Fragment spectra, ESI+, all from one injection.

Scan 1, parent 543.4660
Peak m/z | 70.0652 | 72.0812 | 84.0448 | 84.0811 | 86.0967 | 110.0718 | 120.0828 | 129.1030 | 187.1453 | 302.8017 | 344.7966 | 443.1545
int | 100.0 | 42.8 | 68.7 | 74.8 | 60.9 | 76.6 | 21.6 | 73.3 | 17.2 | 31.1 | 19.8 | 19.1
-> Small ions: 86.0967 C5H12N+, 84.0811 C5H10N+, 84.0448 C4H6NO+, 72.0812 C4H10N+, 70.0652 C4H8N+. No confident formula. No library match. The spectrum may be mixed. It comes off at 6.2 min. Collision energy 32.

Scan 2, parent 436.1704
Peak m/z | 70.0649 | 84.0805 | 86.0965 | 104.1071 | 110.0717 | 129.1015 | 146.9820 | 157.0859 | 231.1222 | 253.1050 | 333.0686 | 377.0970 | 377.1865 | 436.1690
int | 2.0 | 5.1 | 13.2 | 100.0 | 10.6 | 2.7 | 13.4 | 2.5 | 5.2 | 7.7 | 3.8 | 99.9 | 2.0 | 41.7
ann | - | C5H10N+ | C5H12N+ | C5H14NO+ | - | - | C2H5NaO4P+ | - | C11H19O5+ | C11H18NaO5+ | - | C13H23NaO9P+ loss of C3H9N | - | C16H32NNaO9P+ (precursor)
-> Tentatively the lipid LPC 8:1;O2 (C16H32NO9P, [M+Na]+). It comes off at 6.2 min. Collision energy 32.

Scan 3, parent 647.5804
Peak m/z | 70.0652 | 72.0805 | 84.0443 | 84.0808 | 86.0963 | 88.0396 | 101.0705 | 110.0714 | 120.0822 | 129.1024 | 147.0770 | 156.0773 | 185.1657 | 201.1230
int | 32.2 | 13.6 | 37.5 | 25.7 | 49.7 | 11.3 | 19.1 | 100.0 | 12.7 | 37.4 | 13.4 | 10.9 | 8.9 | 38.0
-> Small ions: 147.0770 C5H11N2O3+, 129.1024 C6H13N2O+, 110.0714 C5H8N3+, 101.0705 C4H9N2O+, 88.0396 C3H6NO2+, 86.0963 C5H12N+, 84.0808 C5H10N+, 84.0443 C4H6NO+, 72.0805 C4H10N+, 70.0652 C4H8N+. No confident formula. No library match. It comes off at 6.2 min. Collision energy 32.

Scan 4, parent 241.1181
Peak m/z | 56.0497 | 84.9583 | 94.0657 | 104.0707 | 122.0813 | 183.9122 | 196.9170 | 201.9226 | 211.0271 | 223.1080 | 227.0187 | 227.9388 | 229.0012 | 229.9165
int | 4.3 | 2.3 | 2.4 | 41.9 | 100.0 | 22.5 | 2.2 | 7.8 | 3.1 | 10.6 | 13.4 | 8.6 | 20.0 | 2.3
ann | C3H6N+ | - | - | C4H10NO2+ | C4H12NO3+ | - | - | - | - | C11H15N2O3+ loss of H2O | - | - | - | -
-> [M+H]+ of C11H16N2O4; best candidate, uncertain: 1-[1,3-dihydroxy-2-(hydroxymethyl)propan-2-yl]-3-phenylurea, O=C(Nc1ccccc1)NC(CO)(CO)CO. Likely class: Benzene and substituted derivatives. It comes off at 6.2 min. Collision energy 32.
Chance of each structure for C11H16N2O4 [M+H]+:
- 1-[1,3-dihydroxy-2-(hydroxymethyl)propan-2-yl]-3-phenylurea, O=C(Nc1ccccc1)NC(CO)(CO)CO (56%)
- something else (44%)

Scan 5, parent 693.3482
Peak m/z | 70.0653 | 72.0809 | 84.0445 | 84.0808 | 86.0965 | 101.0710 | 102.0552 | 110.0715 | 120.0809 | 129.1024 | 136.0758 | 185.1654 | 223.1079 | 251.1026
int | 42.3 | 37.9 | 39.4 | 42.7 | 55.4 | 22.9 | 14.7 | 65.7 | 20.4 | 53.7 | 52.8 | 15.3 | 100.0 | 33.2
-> Small ions: 136.0758 C8H10NO+, 129.1024 C6H13N2O+, 120.0809 C8H10N+, 110.0715 C5H8N3+, 102.0552 C4H8NO2+, 101.0710 C4H9N2O+, 86.0965 C5H12N+, 84.0808 C5H10N+, 84.0445 C4H6NO+, 72.0809 C4H10N+, 70.0653 C4H8N+. No confident formula. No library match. The spectrum may be mixed. It comes off at 6.3 min. Collision energy 32.

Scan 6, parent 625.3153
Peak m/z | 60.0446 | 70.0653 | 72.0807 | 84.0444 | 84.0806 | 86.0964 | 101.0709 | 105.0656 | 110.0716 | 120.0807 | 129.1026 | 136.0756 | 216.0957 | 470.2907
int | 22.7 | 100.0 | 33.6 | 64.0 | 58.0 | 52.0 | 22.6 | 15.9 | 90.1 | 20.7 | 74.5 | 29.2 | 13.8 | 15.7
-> Small ions: 136.0756 C8H10NO+, 129.1026 C6H13N2O+, 120.0807 C8H10N+, 110.0716 C5H8N3+, 105.0656 C3H9N2O2+, 101.0709 C4H9N2O+, 86.0964 C5H12N+, 84.0806 C5H10N+, 84.0444 C4H6NO+, 72.0807 C4H10N+, 70.0653 C4H8N+, 60.0446 C2H6NO+. No confident formula. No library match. The spectrum may be mixed. It comes off at 6.3 min. Collision energy 32.

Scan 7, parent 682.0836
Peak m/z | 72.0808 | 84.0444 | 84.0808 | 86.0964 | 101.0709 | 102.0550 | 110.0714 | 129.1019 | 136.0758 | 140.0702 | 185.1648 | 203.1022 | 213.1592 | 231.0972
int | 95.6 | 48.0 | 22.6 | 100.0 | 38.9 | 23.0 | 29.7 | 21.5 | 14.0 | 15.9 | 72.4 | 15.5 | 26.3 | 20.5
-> Small ions: 136.0758 C8H10NO+, 110.0714 C5H8N3+, 102.0550 C4H8NO2+, 101.0709 C4H9N2O+, 86.0964 C5H12N+, 84.0808 C5H10N+, 84.0444 C4H6NO+, 72.0808 C4H10N+. No confident formula. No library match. The spectrum may be mixed. It comes off at 6.2 min. Collision energy 32.

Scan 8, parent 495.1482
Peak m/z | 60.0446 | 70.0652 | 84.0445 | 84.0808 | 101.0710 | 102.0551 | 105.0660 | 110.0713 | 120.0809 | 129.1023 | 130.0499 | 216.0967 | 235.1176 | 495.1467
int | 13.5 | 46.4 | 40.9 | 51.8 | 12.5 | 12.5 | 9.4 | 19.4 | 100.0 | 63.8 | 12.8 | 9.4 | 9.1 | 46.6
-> Small ions: 130.0499 C5H8NO3+, 129.1023 C6H13N2O+, 120.0809 C8H10N+, 110.0713 C5H8N3+, 105.0660 C3H9N2O2+, 102.0551 C4H8NO2+, 101.0710 C4H9N2O+, 84.0808 C5H10N+, 84.0445 C4H6NO+, 70.0652 C4H8N+, 60.0446 C2H6NO+. Candidate ion formulas, none certain: C22H24N4NaO8+, score 0.09. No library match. The spectrum may be mixed. It comes off at 6.2 min. Collision energy 32.

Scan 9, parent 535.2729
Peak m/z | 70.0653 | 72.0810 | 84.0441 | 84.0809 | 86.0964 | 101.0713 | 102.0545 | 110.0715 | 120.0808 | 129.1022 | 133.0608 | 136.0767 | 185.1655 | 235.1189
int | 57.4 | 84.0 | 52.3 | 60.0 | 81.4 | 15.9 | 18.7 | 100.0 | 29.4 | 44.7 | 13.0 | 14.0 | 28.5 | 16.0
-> Small ions: 129.1022 C6H13N2O+, 120.0808 C8H10N+, 110.0715 C5H8N3+, 102.0545 C4H8NO2+, 101.0713 C4H9N2O+, 86.0964 C5H12N+, 84.0809 C5H10N+, 84.0441 C4H6NO+, 72.0810 C4H10N+, 70.0653 C4H8N+. Candidate ion formulas, none certain: C21H39N6O10+, score 0.15. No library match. The spectrum may be mixed. It comes off at 6.2 min. Collision energy 32.

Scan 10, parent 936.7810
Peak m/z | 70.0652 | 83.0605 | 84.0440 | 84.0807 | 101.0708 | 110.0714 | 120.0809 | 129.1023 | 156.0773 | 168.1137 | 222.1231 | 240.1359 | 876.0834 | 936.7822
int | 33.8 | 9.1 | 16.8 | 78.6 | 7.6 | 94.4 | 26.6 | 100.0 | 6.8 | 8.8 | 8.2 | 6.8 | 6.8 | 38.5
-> Small ions: 129.1023 C6H13N2O+, 120.0809 C8H10N+, 110.0714 C5H8N3+, 101.0708 C4H9N2O+, 84.0807 C5H10N+, 84.0440 C4H6NO+, 83.0605 C4H7N2+, 70.0652 C4H8N+. No confident formula. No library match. The spectrum may be mixed. It comes off at 6.2 min. Collision energy 32.

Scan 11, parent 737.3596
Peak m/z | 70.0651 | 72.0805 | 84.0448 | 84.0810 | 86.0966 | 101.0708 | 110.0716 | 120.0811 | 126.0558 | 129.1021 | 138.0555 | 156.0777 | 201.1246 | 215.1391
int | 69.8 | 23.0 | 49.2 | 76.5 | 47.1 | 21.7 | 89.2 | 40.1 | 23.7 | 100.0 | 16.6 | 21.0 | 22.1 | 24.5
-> Small ions: 138.0555 C7H8NO2+, 129.1021 C6H13N2O+, 120.0811 C8H10N+, 110.0716 C5H8N3+, 101.0708 C4H9N2O+, 86.0966 C5H12N+, 84.0810 C5H10N+, 84.0448 C4H6NO+, 72.0805 C4H10N+, 70.0651 C4H8N+. No confident formula. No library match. It comes off at 6.2 min. Collision energy 32.

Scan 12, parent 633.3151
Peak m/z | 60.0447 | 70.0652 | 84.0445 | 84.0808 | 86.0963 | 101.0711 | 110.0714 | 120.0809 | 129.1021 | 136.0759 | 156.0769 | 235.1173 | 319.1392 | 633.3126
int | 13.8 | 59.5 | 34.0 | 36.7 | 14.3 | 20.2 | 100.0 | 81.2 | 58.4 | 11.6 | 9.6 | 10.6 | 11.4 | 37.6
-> Small ions: 156.0769 C6H10N3O2+, 136.0759 C8H10NO+, 129.1021 C6H13N2O+, 120.0809 C8H10N+, 110.0714 C5H8N3+, 101.0711 C4H9N2O+, 86.0963 C5H12N+, 84.0808 C5H10N+, 84.0445 C4H6NO+, 70.0652 C4H8N+, 60.0447 C2H6NO+. No confident formula. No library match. The spectrum may be mixed. It comes off at 6.2 min. Collision energy 32.

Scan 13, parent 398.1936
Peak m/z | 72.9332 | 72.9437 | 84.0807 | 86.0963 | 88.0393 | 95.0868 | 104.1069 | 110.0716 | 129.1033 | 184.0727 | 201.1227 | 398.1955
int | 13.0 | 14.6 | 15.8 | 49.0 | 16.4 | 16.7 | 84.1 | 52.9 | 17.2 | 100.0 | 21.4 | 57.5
ann | - | - | C5H10N+ | C5H12N+ | C3H6NO2+ | - | C5H14NO+ | - | - | C5H15NO4P+ | - | C16H33NO8P+ (precursor)
-> Tentatively the lipid LPC 8:1;O (C16H32NO8P, [M+H]+). It comes off at 6.3 min. Collision energy 32.

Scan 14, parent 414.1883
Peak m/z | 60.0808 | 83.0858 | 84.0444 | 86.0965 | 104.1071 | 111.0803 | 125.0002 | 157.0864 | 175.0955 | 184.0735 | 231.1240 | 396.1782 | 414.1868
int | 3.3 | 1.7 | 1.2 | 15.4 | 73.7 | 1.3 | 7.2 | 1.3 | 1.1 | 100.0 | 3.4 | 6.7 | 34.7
ann | - | - | - | C5H12N+ | C5H14NO+ | - | C2H6O4P+ | - | - | C5H15NO4P+ | - | C16H31NO8P+ loss of H2O | C16H33NO9P+ (precursor)
-> Tentatively the lipid LPC 8:1;O2 (C16H32NO9P, [M+H]+). It comes off at 6.2 min. Collision energy 32.

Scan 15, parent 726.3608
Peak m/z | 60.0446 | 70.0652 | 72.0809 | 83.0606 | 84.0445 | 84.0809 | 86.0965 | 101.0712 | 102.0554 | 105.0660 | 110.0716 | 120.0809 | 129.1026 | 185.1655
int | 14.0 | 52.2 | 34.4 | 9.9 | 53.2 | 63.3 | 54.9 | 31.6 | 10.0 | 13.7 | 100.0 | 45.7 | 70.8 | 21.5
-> Small ions: 129.1026 C6H13N2O+, 120.0809 C8H10N+, 110.0716 C5H8N3+, 105.0660 C3H9N2O2+, 102.0554 C4H8NO2+, 101.0712 C4H9N2O+, 86.0965 C5H12N+, 84.0809 C5H10N+, 84.0445 C4H6NO+, 83.0606 C4H7N2+, 72.0809 C4H10N+, 70.0652 C4H8N+, 60.0446 C2H6NO+. No confident formula. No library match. The spectrum may be mixed. It comes off at 6.2 min. Collision energy 32.

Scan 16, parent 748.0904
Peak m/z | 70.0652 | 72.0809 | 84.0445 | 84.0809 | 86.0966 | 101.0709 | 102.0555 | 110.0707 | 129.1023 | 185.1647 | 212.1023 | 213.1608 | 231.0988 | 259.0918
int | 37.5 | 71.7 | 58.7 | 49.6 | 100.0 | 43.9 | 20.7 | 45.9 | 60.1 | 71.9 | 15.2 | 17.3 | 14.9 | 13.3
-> Small ions: 129.1023 C6H13N2O+, 110.0707 C5H8N3+, 102.0555 C4H8NO2+, 101.0709 C4H9N2O+, 86.0966 C5H12N+, 84.0809 C5H10N+, 84.0445 C4H6NO+, 72.0809 C4H10N+, 70.0652 C4H8N+. No confident formula. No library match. It comes off at 6.2 min. Collision energy 32.

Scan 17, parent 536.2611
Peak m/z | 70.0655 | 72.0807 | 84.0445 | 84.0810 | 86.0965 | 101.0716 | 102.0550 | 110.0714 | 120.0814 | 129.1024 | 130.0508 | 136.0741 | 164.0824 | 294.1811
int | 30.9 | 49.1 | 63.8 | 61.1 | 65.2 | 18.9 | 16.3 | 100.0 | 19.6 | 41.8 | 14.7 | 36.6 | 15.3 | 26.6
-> Small ions: 129.1024 C6H13N2O+, 120.0814 C8H10N+, 110.0714 C5H8N3+, 102.0550 C4H8NO2+, 101.0716 C4H9N2O+, 86.0965 C5H12N+, 84.0810 C5H10N+, 84.0445 C4H6NO+, 72.0807 C4H10N+, 70.0655 C4H8N+. No confident formula. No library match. The spectrum may be mixed. It comes off at 6.3 min. Collision energy 32.

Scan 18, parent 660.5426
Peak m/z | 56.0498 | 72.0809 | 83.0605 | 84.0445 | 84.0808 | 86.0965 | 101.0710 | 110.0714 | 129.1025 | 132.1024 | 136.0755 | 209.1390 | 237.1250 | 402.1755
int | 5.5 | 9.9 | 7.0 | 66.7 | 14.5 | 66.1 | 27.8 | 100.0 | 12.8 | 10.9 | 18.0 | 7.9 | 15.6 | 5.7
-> Small ions: 136.0755 C8H10NO+, 132.1024 C6H14NO2+, 129.1025 C6H13N2O+, 110.0714 C5H8N3+, 101.0710 C4H9N2O+, 86.0965 C5H12N+, 84.0808 C5H10N+, 84.0445 C4H6NO+, 83.0605 C4H7N2+, 72.0809 C4H10N+, 56.0498 C3H6N+. No confident formula. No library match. The spectrum may be mixed. It comes off at 6.3 min. Collision energy 32.

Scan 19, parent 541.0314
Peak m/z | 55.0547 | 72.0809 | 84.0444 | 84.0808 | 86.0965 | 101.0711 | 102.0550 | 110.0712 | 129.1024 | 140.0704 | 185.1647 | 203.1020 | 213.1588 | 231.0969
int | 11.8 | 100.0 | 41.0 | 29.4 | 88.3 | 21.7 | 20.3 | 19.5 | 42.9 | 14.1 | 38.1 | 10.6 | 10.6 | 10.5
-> Small ions: 140.0704 C7H10NO2+, 129.1024 C6H13N2O+, 110.0712 C5H8N3+, 102.0550 C4H8NO2+, 101.0711 C4H9N2O+, 86.0965 C5H12N+, 84.0808 C5H10N+, 84.0444 C4H6NO+, 72.0809 C4H10N+, 55.0547 C4H7+. No confident formula. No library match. It comes off at 6.4 min. Collision energy 32.

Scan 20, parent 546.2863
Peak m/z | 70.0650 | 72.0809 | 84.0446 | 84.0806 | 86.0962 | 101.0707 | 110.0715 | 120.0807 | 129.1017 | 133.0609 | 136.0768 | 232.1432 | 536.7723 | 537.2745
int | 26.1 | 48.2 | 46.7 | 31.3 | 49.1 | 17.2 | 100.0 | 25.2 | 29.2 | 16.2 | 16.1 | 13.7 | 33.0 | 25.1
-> Small ions: 120.0807 C8H10N+, 110.0715 C5H8N3+, 101.0707 C4H9N2O+, 86.0962 C5H12N+, 84.0806 C5H10N+, 84.0446 C4H6NO+, 72.0809 C4H10N+, 70.0650 C4H8N+. No confident formula. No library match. The spectrum may be mixed. It comes off at 6.3 min. Collision energy 32.

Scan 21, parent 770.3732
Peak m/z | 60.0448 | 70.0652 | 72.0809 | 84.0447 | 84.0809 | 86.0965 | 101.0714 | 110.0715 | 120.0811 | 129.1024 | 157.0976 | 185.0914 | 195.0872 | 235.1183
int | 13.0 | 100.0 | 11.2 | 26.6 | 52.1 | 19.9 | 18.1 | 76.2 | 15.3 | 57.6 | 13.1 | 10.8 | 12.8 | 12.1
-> Small ions: 157.0976 C7H13N2O2+, 129.1024 C6H13N2O+, 120.0811 C8H10N+, 110.0715 C5H8N3+, 101.0714 C4H9N2O+, 86.0965 C5H12N+, 84.0809 C5H10N+, 84.0447 C4H6NO+, 72.0809 C4H10N+, 70.0652 C4H8N+, 60.0448 C2H6NO+. No confident formula. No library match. It comes off at 6.2 min. Collision energy 32.

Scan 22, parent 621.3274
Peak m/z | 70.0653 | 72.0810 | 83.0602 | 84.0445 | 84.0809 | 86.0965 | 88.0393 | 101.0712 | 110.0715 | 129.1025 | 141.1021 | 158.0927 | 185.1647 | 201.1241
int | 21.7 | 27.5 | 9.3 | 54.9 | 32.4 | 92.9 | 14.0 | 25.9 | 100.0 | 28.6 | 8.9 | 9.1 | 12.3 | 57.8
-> Small ions: 158.0927 C6H12N3O2+, 141.1021 C7H13N2O+, 129.1025 C6H13N2O+, 110.0715 C5H8N3+, 101.0712 C4H9N2O+, 88.0393 C3H6NO2+, 86.0965 C5H12N+, 84.0809 C5H10N+, 84.0445 C4H6NO+, 83.0602 C4H7N2+, 72.0810 C4H10N+, 70.0653 C4H8N+. No confident formula. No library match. The spectrum may be mixed. It comes off at 6.3 min. Collision energy 32.

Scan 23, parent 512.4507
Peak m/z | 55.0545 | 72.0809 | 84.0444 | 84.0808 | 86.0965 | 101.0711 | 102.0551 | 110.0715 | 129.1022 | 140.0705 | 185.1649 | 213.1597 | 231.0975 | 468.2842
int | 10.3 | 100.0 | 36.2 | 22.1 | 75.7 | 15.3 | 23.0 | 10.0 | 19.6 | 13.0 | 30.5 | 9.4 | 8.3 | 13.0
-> Small ions: 140.0705 C7H10NO2+, 129.1022 C6H13N2O+, 110.0715 C5H8N3+, 102.0551 C4H8NO2+, 101.0711 C4H9N2O+, 86.0965 C5H12N+, 84.0808 C5H10N+, 84.0444 C4H6NO+, 72.0809 C4H10N+, 55.0545 C4H7+. No confident formula. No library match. The spectrum may be mixed. It comes off at 6.2 min. Collision energy 32.

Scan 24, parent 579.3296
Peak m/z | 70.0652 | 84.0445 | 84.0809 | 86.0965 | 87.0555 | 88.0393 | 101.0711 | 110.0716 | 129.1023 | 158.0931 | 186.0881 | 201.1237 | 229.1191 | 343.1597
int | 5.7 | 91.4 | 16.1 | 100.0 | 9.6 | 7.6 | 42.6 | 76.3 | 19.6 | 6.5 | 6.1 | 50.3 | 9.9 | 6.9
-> Small ions: 129.1023 C6H13N2O+, 110.0716 C5H8N3+, 101.0711 C4H9N2O+, 88.0393 C3H6NO2+, 87.0555 C3H7N2O+, 86.0965 C5H12N+, 84.0809 C5H10N+, 84.0445 C4H6NO+, 70.0652 C4H8N+. No confident formula. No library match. The spectrum may be mixed. It comes off at 6.4 min. Collision energy 32.

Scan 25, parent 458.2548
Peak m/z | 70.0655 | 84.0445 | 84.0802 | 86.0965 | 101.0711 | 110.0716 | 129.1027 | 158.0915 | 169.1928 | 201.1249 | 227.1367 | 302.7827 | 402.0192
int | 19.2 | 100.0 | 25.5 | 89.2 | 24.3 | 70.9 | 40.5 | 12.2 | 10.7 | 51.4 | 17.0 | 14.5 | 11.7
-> Small ions: 129.1027 C6H13N2O+, 110.0716 C5H8N3+, 101.0711 C4H9N2O+, 86.0965 C5H12N+, 84.0445 C4H6NO+, 70.0655 C4H8N+. Candidate ion formulas, none certain: C27H32N5O2+, score 0.16. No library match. It comes off at 6.4 min. Collision energy 32.

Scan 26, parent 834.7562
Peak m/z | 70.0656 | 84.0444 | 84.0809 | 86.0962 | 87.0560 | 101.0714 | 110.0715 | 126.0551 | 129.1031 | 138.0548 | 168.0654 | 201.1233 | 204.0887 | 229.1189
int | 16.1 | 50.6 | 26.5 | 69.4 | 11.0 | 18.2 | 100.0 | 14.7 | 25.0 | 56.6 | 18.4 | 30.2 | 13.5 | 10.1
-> Small ions: 168.0654 C8H10NO3+, 138.0548 C7H8NO2+, 126.0551 C6H8NO2+, 110.0715 C5H8N3+, 101.0714 C4H9N2O+, 86.0962 C5H12N+, 84.0809 C5H10N+, 84.0444 C4H6NO+, 70.0656 C4H8N+. No confident formula. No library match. The spectrum may be mixed. It comes off at 6.4 min. Collision energy 32.

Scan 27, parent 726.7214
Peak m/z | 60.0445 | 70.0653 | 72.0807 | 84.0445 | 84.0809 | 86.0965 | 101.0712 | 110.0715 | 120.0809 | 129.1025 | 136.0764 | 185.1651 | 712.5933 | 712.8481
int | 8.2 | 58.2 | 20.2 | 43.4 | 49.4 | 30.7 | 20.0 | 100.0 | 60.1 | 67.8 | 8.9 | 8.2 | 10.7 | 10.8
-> Small ions: 129.1025 C6H13N2O+, 120.0809 C8H10N+, 110.0715 C5H8N3+, 101.0712 C4H9N2O+, 86.0965 C5H12N+, 84.0809 C5H10N+, 84.0445 C4H6NO+, 72.0807 C4H10N+, 70.0653 C4H8N+, 60.0445 C2H6NO+. No confident formula. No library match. The spectrum may be mixed. It comes off at 6.2 min. Collision energy 32.

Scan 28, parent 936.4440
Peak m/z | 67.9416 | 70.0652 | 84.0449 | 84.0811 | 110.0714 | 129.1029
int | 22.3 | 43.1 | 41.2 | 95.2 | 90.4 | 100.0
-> Small ions: 129.1029 C6H13N2O+, 110.0714 C5H8N3+, 84.0811 C5H10N+, 84.0449 C4H6NO+, 70.0652 C4H8N+. No confident formula. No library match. It comes off at 6.2 min. Collision energy 32.

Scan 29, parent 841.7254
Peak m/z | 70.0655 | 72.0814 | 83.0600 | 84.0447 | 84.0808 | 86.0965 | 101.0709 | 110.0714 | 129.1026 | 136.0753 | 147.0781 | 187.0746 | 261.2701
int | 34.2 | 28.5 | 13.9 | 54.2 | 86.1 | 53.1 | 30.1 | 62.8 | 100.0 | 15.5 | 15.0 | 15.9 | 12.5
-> Small ions: 129.1026 C6H13N2O+, 110.0714 C5H8N3+, 101.0709 C4H9N2O+, 86.0965 C5H12N+, 84.0808 C5H10N+, 84.0447 C4H6NO+, 83.0600 C4H7N2+, 72.0814 C4H10N+, 70.0655 C4H8N+. No confident formula. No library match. The spectrum may be mixed. It comes off at 6.3 min. Collision energy 32.

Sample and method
Instrument: Thermo Q Exactive HF-X Orbitrap
Run type: pooled QC
Run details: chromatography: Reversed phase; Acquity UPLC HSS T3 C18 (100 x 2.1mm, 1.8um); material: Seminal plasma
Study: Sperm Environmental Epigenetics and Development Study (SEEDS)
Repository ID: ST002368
